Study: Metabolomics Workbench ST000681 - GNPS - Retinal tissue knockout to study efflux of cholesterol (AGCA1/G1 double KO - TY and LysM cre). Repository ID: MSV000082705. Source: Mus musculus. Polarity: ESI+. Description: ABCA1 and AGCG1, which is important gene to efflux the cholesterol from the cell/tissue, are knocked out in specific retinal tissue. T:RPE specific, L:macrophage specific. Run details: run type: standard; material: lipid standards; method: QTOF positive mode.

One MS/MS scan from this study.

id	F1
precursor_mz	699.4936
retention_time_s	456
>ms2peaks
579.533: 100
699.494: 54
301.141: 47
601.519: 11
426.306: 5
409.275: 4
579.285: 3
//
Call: Ion C37H73NaO8P+, likely [M+Na]+ of C37H73O8P; structure open.
Fragment ions: m/z 579.533 C35H72NaO4+; m/z 601.519 C37H70NaO4+ (loss of H3PO4); m/z 699.494 precursor
